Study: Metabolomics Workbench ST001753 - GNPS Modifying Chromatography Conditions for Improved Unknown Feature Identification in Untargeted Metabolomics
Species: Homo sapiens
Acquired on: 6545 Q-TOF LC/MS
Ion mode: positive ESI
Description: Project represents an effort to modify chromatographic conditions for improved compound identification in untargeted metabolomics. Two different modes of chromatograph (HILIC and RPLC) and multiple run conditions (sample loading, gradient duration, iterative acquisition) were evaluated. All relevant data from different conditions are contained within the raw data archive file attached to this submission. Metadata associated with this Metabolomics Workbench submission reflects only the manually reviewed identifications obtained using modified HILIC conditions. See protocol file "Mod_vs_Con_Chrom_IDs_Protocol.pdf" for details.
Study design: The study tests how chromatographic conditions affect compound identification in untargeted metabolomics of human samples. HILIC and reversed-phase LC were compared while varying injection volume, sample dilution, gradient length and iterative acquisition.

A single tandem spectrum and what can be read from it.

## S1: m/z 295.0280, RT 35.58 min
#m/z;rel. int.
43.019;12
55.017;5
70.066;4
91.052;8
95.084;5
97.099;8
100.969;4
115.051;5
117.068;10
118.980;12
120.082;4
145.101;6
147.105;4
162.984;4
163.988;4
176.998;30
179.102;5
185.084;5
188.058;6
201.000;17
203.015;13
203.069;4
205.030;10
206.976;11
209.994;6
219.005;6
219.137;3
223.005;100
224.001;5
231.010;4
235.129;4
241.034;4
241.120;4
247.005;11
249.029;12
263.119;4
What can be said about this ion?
Best ion formula, uncertain: C13H11O6S+.
Peaks: 55.017 C3H3O+; 100.969 C3HO2S+; 118.980 C3H3O3S+; 203.015 C11H7O2S+; 205.030 C11H9O2S+; 223.005 C10H7O4S+; 231.010 C12H7O3S+; 247.005 C12H7O4S+
Candidates for C13H10O6S [M+H]+, with the chance of each: CC(SC1=CC(=O)c2c(O)ccc(O)c2C1=O)C(=O)O (29%); O=C(O)CCSc1cc(O)c2c(c1O)C(=O)C=CC2=O (16%); O=C(O)CCSC1=CC(=O)c2c(O)ccc(O)c2C1=O (4%); other (51%)
